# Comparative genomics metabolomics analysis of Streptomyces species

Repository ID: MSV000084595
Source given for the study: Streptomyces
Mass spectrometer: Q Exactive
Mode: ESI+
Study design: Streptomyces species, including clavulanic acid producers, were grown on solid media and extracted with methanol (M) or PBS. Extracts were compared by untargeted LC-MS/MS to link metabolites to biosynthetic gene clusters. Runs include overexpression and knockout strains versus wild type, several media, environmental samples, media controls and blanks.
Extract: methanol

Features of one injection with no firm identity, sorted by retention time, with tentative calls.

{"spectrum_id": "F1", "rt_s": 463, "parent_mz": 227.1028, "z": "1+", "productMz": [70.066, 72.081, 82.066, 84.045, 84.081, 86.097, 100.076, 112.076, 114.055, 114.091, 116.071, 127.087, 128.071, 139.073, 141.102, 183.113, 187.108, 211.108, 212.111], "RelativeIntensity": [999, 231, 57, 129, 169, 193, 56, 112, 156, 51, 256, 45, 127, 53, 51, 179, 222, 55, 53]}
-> Ion C10H15N2O4+, likely [M+H]+ of C10H14N2O4; structure open. Likely class: Carboxylic acids and derivatives.
Peak assignments: 70.066 = C4H8N+ | 72.081 = C4H10N+ | 82.066 = C5H8N+ | 84.045 = C4H6NO+ | 84.081 = C5H10N+ | 86.097 = C5H12N+ | 100.076 = C5H10NO+ | 112.076 = C6H10NO+ | 114.055 = C5H8NO2+ | 114.091 = C6H12NO+ | 116.071 = C5H10NO2+ | 127.087 = C6H11N2O+ | 128.071 = C6H10NO2+ | 141.102 = C7H13N2O+ | 183.113 = C9H15N2O2+

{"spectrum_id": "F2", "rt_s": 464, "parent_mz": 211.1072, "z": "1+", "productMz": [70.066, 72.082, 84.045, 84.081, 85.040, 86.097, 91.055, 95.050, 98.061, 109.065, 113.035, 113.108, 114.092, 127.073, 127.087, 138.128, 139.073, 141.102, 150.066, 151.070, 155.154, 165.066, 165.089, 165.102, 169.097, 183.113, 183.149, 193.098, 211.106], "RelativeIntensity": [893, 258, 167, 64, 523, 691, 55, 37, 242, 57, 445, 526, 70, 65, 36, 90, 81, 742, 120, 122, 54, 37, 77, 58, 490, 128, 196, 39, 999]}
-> Candidate ion formulas, none certain: C10H15N2O3+ (score 0.78, explains 63%). The first would be C10H14N2O3 as [M+H]+. Under C10H15N2O3+: fragments: 193.098 C10H13N2O2+, 183.113 C9H15N2O2+, 169.097 C8H13N2O2+, 165.102 C9H13N2O+, 165.066 C8H9N2O2+, 141.102 C7H13N2O+, 127.087 C6H11N2O+, 114.092 C6H12NO+, 113.108 C6H13N2+, 113.035 C4H5N2O2+, 109.065 C7H9O+, 98.061 C5H8NO+, 95.050 C6H7O+, 91.055 C7H7+, 86.097 C5H12N+, 85.040 C3H5N2O+, 84.081 C5H10N+, 84.045 C4H6NO+, 72.082 C4H10N+, 70.066 C4H8N+. Neutral losses: CO to 183.113, C2H2O to 169.097.

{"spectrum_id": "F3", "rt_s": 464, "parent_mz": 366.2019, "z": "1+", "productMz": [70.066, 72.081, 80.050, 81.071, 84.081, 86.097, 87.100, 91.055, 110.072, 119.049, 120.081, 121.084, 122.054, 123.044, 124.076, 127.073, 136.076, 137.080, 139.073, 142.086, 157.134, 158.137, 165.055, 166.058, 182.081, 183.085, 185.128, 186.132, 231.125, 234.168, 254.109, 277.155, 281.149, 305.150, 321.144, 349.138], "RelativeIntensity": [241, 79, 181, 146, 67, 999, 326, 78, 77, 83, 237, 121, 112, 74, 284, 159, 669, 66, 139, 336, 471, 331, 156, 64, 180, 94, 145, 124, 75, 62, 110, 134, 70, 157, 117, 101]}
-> Ion C18H28N3O5+, likely [M+H]+ of C18H27N3O5; structure open.
Ranked candidates for C18H27N3O5 [M+H]+: Ala-Leu-Tyr, CC(C)CC(NC(=O)C(C)N)C(=O)NC(Cc1ccc(O)cc1)C(=O)O, p=0.08 | Leu-Ala-Tyr, CC(C)CC(N)C(=O)NC(C)C(=O)NC(Cc1ccc(O)cc1)C(=O)O, p=0.05 | Ile-Ala-Tyr, CCC(C)C(N)C(=O)NC(C)C(=O)NC(Cc1ccc(O)cc1)C(=O)O, p=0.05 | none of these, p=0.82
Peak assignments: 70.066 = C4H8N+ | 72.081 = C4H10N+ | 80.050 = C5H6N+ | 81.071 = C6H9+ | 84.081 = C5H10N+ | 86.097 = C5H12N+ | 91.055 = C7H7+ | 110.072 = C5H8N3+ | 119.049 = C8H7O+ | 120.081 = C8H10N+ | 123.044 = C7H7O2+ | 124.076 = C7H10NO+ | 136.076 = C8H10NO+ | 142.086 = C7H12NO2+ | 157.134 = C8H17N2O+ | 165.055 = C9H9O3+ | 182.081 = C9H12NO3+ | 185.128 = C9H17N2O2+ | 277.155 = C15H21N2O3+ | 305.150 = C16H21N2O4+ | 321.144 = C16H21N2O5+

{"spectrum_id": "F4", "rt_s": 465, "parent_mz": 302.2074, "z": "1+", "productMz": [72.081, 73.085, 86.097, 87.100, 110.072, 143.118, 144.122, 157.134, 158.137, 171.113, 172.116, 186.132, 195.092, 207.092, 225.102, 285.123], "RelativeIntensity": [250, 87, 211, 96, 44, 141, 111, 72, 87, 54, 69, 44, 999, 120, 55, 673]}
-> Ion C14H28N3O4+, likely [M+H]+ of C14H27N3O4; structure open. Some main peaks are unassigned, so the spectrum may be mixed.

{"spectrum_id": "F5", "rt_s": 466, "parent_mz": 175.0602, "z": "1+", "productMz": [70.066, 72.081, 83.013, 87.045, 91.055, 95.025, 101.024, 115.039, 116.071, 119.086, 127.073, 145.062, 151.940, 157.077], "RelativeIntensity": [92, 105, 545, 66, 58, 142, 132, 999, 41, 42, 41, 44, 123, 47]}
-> Ion C7H11O5+, likely [M+H]+ of C7H10O5; structure open.
Peak assignments: 83.013 = C4H3O2+ | 87.045 = C4H7O2+ | 101.024 = C4H5O3+ | 115.039 = C5H7O3+

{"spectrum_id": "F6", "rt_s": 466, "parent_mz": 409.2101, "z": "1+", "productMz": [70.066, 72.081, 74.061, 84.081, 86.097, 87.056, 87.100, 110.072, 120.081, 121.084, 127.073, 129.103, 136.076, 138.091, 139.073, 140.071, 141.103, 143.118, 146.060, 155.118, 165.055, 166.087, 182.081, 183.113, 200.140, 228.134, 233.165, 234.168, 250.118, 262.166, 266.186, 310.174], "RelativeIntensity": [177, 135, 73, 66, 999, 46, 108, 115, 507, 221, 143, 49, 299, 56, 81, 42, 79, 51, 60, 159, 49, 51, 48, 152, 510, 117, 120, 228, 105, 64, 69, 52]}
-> Tentatively Leu-Tyr-Asn, CC(C)CC(N)C(=O)NC(Cc1ccc(O)cc1)C(=O)NC(CC(N)=O)C(=O)O or a related isomer (C19H28N4O6, [M+H]+). Likely class: Polypeptides.
Peak assignments: 70.066 = C4H8N+ | 72.081 = C4H10N+ | 74.061 = C3H8NO+ | 84.081 = C5H10N+ | 86.097 = C5H12N+ | 87.056 = C3H7N2O+ | 110.072 = C5H8N3+ | 120.081 = C8H10N+ | 129.103 = C6H13N2O+ | 136.076 = C8H10NO+ | 138.091 = C8H12NO+ | 140.071 = C7H10NO2+ | 141.103 = C7H13N2O+ | 143.118 = C7H15N2O+ | 146.060 = C9H8NO+ | 155.118 = C8H15N2O+ | 165.055 = C9H9O3+ | 166.087 = C9H12NO2+ | 182.081 = C9H12NO3+ | 183.113 = C9H15N2O2+ | 200.140 = C9H18N3O2+ | 228.134 = C10H18N3O3+ | 233.165 = C14H21N2O+ | 262.166 = C12H24NO5+ | 266.186 = C14H24N3O2+

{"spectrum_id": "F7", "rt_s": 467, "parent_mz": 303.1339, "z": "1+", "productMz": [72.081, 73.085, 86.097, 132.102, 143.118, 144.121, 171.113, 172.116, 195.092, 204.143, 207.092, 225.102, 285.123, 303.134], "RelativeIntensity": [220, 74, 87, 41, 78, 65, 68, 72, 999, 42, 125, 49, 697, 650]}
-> Tentatively Aspergillspin B, OCC(O)C(O)CC(O)c1nccc2c1[nH]c1ccccc12 (C16H18N2O4, [M+H]+).
Ranked candidates for C16H18N2O4 [M+H]+: Aspergillspin B, OCC(O)C(O)CC(O)c1nccc2c1[nH]c1ccccc12, p=0.65 | none of these, p=0.35
Peak assignments: 72.081 = C4H10N+ | 86.097 = C5H12N+ | 132.102 = C6H14NO2+ | 171.113 = C8H15N2O2+ | 195.092 = C13H11N2+ | 207.092 = C14H11N2+ | 225.102 = C14H13N2O+ | 285.123 = C16H17N2O3+ | 303.134 = C16H19N2O4+ precursor

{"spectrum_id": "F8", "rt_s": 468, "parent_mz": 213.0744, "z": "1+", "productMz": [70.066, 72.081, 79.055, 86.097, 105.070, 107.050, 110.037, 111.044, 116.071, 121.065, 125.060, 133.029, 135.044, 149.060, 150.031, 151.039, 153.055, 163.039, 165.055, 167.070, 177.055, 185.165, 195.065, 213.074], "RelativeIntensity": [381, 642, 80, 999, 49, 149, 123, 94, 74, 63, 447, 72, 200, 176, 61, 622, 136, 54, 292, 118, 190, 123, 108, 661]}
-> Neutral losses: 2 H2O to 177.055, CH2O2 to 167.070, C2H4O2 to 153.055, CH2O2 + H2O to 149.060. Fragments with one fitting formula: 153.055 C8H9O3+, 125.060 C7H9O2+, 121.065 C8H9O+, 111.044 C6H7O2+, 107.050 C7H7O+, 79.055 C6H7+, 70.066 C4H8N+.

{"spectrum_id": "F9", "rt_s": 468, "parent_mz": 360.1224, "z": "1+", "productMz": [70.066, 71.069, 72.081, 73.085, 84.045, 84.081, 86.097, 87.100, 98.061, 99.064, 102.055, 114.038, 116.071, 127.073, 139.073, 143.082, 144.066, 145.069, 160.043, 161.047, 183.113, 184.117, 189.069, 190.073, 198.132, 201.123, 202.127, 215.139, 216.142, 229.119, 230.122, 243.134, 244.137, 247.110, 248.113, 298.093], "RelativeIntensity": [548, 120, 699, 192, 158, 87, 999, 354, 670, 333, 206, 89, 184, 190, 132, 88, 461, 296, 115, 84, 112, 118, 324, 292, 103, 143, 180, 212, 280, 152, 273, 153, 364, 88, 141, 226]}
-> Tentatively Isopenicillin N, CC1(C)SC2C(NC(=O)CCCC(N)C(=O)O)C(=O)N2C1C(=O)O or a related isomer (C14H21N3O6S, [M+H]+).
Ranked candidates for C14H21N3O6S [M+H]+: Isopenicillin N, CC1(C)SC2C(NC(=O)CCCC(N)C(=O)O)C(=O)N2C1C(=O)O, p=0.42 | none of these, p=0.58
Peak assignments: 70.066 = C4H8N+ | 72.081 = C4H10N+ | 84.045 = C4H6NO+ | 84.081 = C5H10N+ | 86.097 = C5H12N+ | 98.061 = C5H8NO+ | 102.055 = C4H8NO2+ | 114.038 = C5H8NS+ | 116.071 = C5H10NO2+ | 143.082 = C6H11N2O2+ | 144.066 = C6H10NO3+ | 145.069 = C7H13OS+ | 160.043 = C6H10NO2S+ | 183.113 = C9H15N2O2+ | 184.117 = C10H18NS+ | 189.069 = C7H13N2O2S+ | 198.132 = C11H20NS+ | 201.123 = C9H17N2O3+ | 202.127 = C10H20NOS+ | 215.139 = C10H19N2O3+ | 216.142 = C11H22NOS+ | 229.119 = C10H17N2O4+ | 230.122 = C11H20NO2S+ | 243.134 = C11H19N2O4+ | 244.137 = C12H22NO2S+ | 248.113 = C10H18NO6+

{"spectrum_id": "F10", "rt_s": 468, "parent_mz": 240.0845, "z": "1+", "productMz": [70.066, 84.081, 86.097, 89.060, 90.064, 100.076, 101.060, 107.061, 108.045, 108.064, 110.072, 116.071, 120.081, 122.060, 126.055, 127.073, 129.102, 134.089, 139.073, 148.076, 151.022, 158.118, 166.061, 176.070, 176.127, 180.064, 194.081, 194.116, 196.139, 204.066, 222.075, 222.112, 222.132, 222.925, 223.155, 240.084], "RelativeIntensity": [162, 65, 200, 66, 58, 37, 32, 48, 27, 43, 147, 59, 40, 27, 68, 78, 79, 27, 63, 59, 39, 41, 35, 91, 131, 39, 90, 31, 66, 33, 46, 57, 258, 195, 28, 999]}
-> Neutral losses: H2O to 222.075, C2H4O2 to 180.064. Fragments with one fitting formula: 126.055 C6H8NO2+, 116.071 C5H10NO2+, 110.072 C5H8N3+, 107.061 C6H7N2+, 101.060 C5H9O2+, 100.076 C5H10NO+, 89.060 C4H9O2+, 86.097 C5H12N+, 84.081 C5H10N+.

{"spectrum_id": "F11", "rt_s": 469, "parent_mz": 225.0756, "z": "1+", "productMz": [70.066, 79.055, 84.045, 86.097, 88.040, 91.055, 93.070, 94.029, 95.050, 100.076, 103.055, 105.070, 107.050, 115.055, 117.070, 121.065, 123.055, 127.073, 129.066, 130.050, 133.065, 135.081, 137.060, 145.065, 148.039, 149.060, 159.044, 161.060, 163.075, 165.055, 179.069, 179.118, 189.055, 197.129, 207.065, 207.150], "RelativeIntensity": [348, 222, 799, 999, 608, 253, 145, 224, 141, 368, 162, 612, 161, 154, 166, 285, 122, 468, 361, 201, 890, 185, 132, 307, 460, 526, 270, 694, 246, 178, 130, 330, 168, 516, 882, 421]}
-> Neutral losses: H2O to 207.065, 2 H2O to 189.055, C2H4O2 to 165.055, CH2O2 + H2O to 161.060. Fragments with one fitting formula: 135.081 C9H11O+, 130.050 C5H8NO3+, 129.066 C5H9N2O2+, 123.055 C6H7N2O+, 121.065 C8H9O+, 117.070 C9H9+, 115.055 C9H7+, 107.050 C7H7O+, 105.070 C8H9+, 103.055 C8H7+, 95.050 C6H7O+, 94.029 C5H4NO+, 93.070 C7H9+, 91.055 C7H7+, 88.040 C3H6NO2+, 84.045 C4H6NO+, 79.055 C6H7+, 70.066 C4H8N+.

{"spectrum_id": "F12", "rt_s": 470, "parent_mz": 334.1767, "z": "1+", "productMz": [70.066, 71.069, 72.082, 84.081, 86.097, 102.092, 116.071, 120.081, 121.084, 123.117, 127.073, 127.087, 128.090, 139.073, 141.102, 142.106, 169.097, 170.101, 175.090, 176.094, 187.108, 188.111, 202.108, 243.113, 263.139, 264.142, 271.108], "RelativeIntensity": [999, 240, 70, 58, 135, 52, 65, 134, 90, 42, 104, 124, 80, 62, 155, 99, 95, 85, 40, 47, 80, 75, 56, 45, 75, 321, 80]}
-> Ion C17H24N3O4+, likely [M+H]+ of C17H23N3O4; structure open. This scan alone may not settle the call.
Peak assignments: 70.066 = C4H8N+ | 72.082 = C4H10N+ | 84.081 = C5H10N+ | 86.097 = C5H12N+ | 102.092 = C5H12NO+ | 116.071 = C5H10NO2+ | 120.081 = C8H10N+ | 123.117 = C9H15+ | 127.087 = C6H11N2O+ | 141.102 = C7H13N2O+ | 169.097 = C8H13N2O2+ | 187.108 = C8H15N2O3+ | 202.108 = C9H16NO4+ | 243.113 = C14H15N2O2+ | 263.139 = C14H19N2O3+ | 271.108 = C15H15N2O3+

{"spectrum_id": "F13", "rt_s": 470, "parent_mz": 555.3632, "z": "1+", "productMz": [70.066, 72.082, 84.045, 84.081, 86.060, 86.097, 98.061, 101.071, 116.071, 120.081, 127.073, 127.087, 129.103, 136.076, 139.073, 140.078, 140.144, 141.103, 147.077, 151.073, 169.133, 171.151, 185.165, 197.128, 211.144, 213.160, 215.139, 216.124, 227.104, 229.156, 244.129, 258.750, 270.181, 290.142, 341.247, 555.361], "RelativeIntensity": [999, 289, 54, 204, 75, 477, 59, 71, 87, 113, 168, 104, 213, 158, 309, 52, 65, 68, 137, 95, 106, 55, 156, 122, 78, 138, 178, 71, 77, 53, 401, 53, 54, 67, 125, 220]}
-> Ion C29H51N2O8+, likely [M+H]+ of C29H50N2O8; structure open. This scan alone may not settle the call.
Peak assignments: 70.066 = C4H8N+ | 72.082 = C4H10N+ | 84.045 = C4H6NO+ | 84.081 = C5H10N+ | 86.060 = C4H8NO+ | 86.097 = C5H12N+ | 98.061 = C5H8NO+ | 101.071 = C4H9N2O+ | 116.071 = C5H10NO2+ | 120.081 = C8H10N+ | 127.087 = C6H11N2O+ | 129.103 = C6H13N2O+ | 136.076 = C8H10NO+ | 140.144 = C9H18N+ | 141.103 = C7H13N2O+ | 147.077 = C5H11N2O3+ | 169.133 = C9H17N2O+ | 171.151 = C9H19N2O+ | 185.165 = C10H21N2O+ | 197.128 = C10H17N2O2+ | 211.144 = C11H19N2O2+ | 213.160 = C11H21N2O2+ | 215.139 = C10H19N2O3+ | 216.124 = C10H18NO4+ | 227.104 = C10H15N2O4+ | 229.156 = C11H21N2O3+ | 555.361 = C29H51N2O8+ precursor

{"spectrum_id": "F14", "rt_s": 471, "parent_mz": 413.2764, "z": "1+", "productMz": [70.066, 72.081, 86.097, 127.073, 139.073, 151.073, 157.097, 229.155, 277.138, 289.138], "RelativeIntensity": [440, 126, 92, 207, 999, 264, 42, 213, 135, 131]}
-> Ion formula probably C20H37N4O5+. This scan alone may not settle the call.

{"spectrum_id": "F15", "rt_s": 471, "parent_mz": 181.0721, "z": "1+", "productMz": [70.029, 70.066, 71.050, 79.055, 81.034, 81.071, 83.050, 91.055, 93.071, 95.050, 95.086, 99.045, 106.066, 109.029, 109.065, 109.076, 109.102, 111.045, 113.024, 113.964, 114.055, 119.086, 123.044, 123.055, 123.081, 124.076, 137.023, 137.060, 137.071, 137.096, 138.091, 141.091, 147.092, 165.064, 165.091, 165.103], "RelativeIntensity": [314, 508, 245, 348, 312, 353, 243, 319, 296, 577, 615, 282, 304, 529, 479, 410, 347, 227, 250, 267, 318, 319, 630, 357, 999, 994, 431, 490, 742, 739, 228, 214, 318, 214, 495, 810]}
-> Ion formula probably C7H9N4O2+. This scan alone may not settle the call.

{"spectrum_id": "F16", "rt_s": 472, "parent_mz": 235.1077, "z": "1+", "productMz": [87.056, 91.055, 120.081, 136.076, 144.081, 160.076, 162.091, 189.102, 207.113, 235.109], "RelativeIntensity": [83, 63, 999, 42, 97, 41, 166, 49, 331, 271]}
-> Tentatively CYCLO(-PHE-SER), O=C1NC(Cc2ccccc2)C(=O)NC1CO or a related isomer (C12H14N2O3, [M+H]+). Likely class: Carboxylic acids and derivatives.
Ranked candidates: CYCLO(-PHE-SER), O=C1NC(Cc2ccccc2)C(=O)NC1CO as [M+H]+, p=0.61 | Ser-phe, NC(CO)C(=O)NC(Cc1ccccc1)C(=O)O as [M+H-H2O]+, p=0.06 | none of these, p=0.33
Peak assignments: 87.056 = C3H7N2O+ | 91.055 = C7H7+ | 120.081 = C8H10N+ | 136.076 = C8H10NO+ | 144.081 = C10H10N+ | 160.076 = C10H10NO+ | 162.091 = C10H12NO+ | 189.102 = C11H13N2O+ | 207.113 = C11H15N2O2+ | 235.109 = C12H15N2O3+ precursor
